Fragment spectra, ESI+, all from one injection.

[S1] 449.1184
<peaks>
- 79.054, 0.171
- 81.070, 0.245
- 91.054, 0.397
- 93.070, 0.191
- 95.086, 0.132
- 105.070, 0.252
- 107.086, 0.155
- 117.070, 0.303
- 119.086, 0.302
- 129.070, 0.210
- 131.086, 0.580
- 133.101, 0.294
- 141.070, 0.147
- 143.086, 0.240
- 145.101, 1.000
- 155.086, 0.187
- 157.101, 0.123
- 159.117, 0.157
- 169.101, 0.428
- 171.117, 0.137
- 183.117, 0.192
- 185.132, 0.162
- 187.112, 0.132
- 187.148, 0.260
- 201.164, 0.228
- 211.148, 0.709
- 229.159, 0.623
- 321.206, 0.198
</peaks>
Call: Small ions: 171.117 C13H15+, 169.101 C13H13+, 159.117 C12H15+, 157.101 C12H13+, 155.086 C12H11+, 145.101 C11H13+, 143.086 C11H11+, 141.070 C11H9+, 133.101 C10H13+, 131.086 C10H11+, 129.070 C10H9+, 119.086 C9H11+, 117.070 C9H9+, 107.086 C8H11+, 105.070 C8H9+, 95.086 C7H11+, 93.070 C7H9+, 91.054 C7H7+, 81.070 C6H9+, 79.054 C6H7+. Ranked ion formulas (unconfirmed): C20H21N2O10+ (score 0.19, explains 96%). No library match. Observed at 9.7 min.

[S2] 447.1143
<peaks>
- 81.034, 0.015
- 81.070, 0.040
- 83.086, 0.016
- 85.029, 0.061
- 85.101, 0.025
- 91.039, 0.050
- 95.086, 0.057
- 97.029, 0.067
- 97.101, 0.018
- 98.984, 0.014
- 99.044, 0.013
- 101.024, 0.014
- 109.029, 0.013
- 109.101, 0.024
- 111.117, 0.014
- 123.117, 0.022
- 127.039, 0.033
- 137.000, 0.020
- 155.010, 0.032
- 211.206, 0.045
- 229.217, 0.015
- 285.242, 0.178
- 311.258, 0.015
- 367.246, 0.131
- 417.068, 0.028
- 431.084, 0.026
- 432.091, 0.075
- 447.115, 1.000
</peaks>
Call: Small ions: 127.039 C6H7O3+, 123.117 C9H15+, 111.117 C8H15+, 109.101 C8H13+, 109.029 C6H5O2+, 101.024 C4H5O3+, 99.044 C5H7O2+, 97.101 C7H13+, 97.029 C5H5O2+, 95.086 C7H11+, 91.039 C3H7O3+, 85.101 C6H13+, 85.029 C4H5O2+, 83.086 C6H11+, 81.070 C6H9+, 81.034 C5H5O+. Formula: undetermined. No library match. Observed at 10.1 min.

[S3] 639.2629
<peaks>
- 87.044, 0.043 "C4H7O2+"
- 89.060, 0.048 "C4H9O2+"
- 101.060, 0.083 "C5H9O2+"
- 103.076, 0.074 "C5H11O2+"
- 115.076, 0.054 "C6H11O2+"
- 195.063, 0.094 "C8H12NaO4+"
- 196.769, 0.050
- 209.079, 0.047 "C9H14NaO4+"
- 225.985, 0.044
- 281.099, 0.221 "C12H18NaO6+"
- 295.116, 0.171 "C13H20NaO6+"
- 367.137, 0.092 "C16H24NaO8+"
- 381.152, 0.183 "C17H26NaO8+"
- 488.559, 0.051
- 513.305, 0.677
- 605.488, 0.051
- 639.264, 1.000 "precursor"
</peaks>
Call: Tentative composition C29H44NaO14+. Observed at 10.2 min.
Possible structures for C29H44O14 [M+Na]+ (probability): 17% C=C(C)C(=O)OC(CC)C(=O)OC(CC)C(=O)OC(CC)C(=O)OC(CC)C(=O)OC(CC)C(=O)OC(CC)C(=O)OC | 83% other

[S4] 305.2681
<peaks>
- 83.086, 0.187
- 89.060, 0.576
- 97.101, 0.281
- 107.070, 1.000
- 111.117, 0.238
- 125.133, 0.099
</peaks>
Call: Small ions: 107.070 C4H11O3+, 97.101 C7H13+, 89.060 C4H9O2+, 83.086 C6H11+. Ranked ion formulas (unconfirmed): C17H37O4+ (score 0.45, explains 93%). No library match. Observed at 9.5 min.

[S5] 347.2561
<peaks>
- 79.055, 0.044 "C6H7+"
- 81.070, 0.108 "C6H9+"
- 91.054, 0.098 "C7H7+"
- 93.070, 0.077 "C7H9+"
- 95.086, 0.097 "C7H11+"
- 97.065, 0.173 "C6H9O+"
- 101.060, 0.037 "C5H9O2+"
- 105.070, 0.099 "C8H9+"
- 107.086, 0.046 "C8H11+"
- 109.101, 0.087 "C8H13+"
- 111.044, 0.182 "C6H7O2+"
- 119.086, 0.109 "C9H11+"
- 121.101, 0.102 "C9H13+"
- 123.080, 0.038 "C8H11O+"
- 125.060, 0.338 "C7H9O2+"
- 133.101, 0.083 "C10H13+"
- 135.081, 0.036 "C9H11O+"
- 143.071, 0.076 "C7H11O3+"
- 147.117, 0.113 "C11H15+"
- 153.055, 0.129 "C8H9O3+"
- 157.086, 0.072 "C8H13O3+"
- 157.102, 0.040 "C12H13+"
- 159.117, 0.036 "C12H15+"
- 185.133, 0.036 "C14H17+"
- 306.204, 0.108
- 315.198, 0.032
- 329.213, 0.036
- 347.257, 1.000 "precursor"
</peaks>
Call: Tentative composition C22H35O3+. Observed at 10.6 min.

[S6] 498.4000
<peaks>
- 89.060, 1.000 "C4H9O2+"
- 97.101, 0.070 "C7H13+"
- 111.117, 0.047 "C8H15+"
- 133.086, 0.706 "C6H13O3+"
- 177.112, 0.241 "C8H17O4+"
- 195.123, 0.047 "C8H19O5+"
- 239.149, 0.054 "C10H23O6+"
- 283.175, 0.894 "C12H27O7+"
- 447.349, 0.043
</peaks>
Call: Tentative composition C25H56NO8+. Observed at 9.5 min.
Possible structures for C25H52O8 [M+NH4]+ (probability): 9% OCCCCCCCCCCCCCOCCOCCOCCOCCOCCOCCO (in silico) | 3% CCCCCCCCCCCC(O)COCCOCCOCCOCCOCCOCCO (in silico) | 88% other

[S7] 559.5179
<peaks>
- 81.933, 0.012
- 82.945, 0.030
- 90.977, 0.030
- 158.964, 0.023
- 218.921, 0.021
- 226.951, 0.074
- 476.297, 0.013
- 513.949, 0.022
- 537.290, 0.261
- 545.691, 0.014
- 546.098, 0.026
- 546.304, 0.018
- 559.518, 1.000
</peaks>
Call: Composition C34H68N2NaO2+; not identified further. Another ion of the same compound would help confirm this. Observed at 13.1 min.

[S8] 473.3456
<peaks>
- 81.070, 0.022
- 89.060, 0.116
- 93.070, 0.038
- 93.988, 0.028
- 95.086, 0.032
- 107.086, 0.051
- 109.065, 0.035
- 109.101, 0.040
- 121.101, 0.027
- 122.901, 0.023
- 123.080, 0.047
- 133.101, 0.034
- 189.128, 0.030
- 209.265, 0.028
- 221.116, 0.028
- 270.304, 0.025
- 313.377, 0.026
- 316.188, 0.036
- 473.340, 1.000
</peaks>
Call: Small ions: 133.101 C10H13+, 123.080 C8H11O+, 121.101 C9H13+, 109.101 C8H13+, 109.065 C7H9O+, 107.086 C8H11+, 95.086 C7H11+, 93.070 C7H9+, 89.060 C4H9O2+, 81.070 C6H9+. Ranked ion formulas (unconfirmed): C24H50NaO7+ (score 0.40, explains 71%). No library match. Observed at 10.9 min.

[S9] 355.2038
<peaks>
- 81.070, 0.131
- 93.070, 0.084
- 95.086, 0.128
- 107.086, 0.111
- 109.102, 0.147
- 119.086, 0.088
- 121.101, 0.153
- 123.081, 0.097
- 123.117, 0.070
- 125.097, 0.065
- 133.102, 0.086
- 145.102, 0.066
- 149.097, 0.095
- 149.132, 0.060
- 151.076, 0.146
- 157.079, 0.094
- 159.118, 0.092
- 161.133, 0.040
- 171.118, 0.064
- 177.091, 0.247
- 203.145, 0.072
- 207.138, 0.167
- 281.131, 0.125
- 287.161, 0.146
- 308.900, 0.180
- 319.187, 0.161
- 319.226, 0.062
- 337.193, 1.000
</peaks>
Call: Precursor loses H2O to 337.193. Small ions: 171.118 C13H15+, 149.132 C11H17+, 145.102 C11H13+, 133.102 C10H13+, 125.097 C8H13O+, 123.117 C9H15+, 123.081 C8H11O+, 121.101 C9H13+, 119.086 C9H11+, 109.102 C8H13+, 107.086 C8H11+, 95.086 C7H11+, 93.070 C7H9+, 81.070 C6H9+. Ranked ion formulas (unconfirmed): C19H32O4P+ (score 0.23, explains 73%). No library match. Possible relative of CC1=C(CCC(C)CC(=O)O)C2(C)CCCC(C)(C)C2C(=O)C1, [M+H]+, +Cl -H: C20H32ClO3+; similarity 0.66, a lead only. Observed at 10.2 min.

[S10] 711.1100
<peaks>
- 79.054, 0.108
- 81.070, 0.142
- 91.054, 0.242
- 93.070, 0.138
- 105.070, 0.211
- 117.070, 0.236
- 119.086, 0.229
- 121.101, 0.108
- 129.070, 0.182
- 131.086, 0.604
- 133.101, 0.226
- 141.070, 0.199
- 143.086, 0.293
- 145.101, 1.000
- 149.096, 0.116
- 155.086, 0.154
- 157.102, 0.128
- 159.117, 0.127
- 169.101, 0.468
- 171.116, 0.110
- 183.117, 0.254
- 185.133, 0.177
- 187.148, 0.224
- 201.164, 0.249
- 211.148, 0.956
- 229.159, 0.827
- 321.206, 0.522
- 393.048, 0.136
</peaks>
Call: Small ions: 171.116 C13H15+, 169.101 C13H13+, 159.117 C12H15+, 157.102 C12H13+, 155.086 C12H11+, 149.096 C10H13O+, 145.101 C11H13+, 143.086 C11H11+, 141.070 C11H9+, 133.101 C10H13+, 131.086 C10H11+, 129.070 C10H9+, 121.101 C9H13+, 119.086 C9H11+, 117.070 C9H9+, 105.070 C8H9+, 93.070 C7H9+, 91.054 C7H7+, 81.070 C6H9+, 79.054 C6H7+. Formula: undetermined. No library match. Observed at 9.4 min.

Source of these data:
Source: Pseudo-nitzschia galaxiae
Instrument: Q-Exactive
Preparation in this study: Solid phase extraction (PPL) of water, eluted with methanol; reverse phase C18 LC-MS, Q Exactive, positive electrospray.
Material: culture dissolved organic matter
Extract: filtered (DOM)
Study: Pseudonitzschia Metabolomes
Tags: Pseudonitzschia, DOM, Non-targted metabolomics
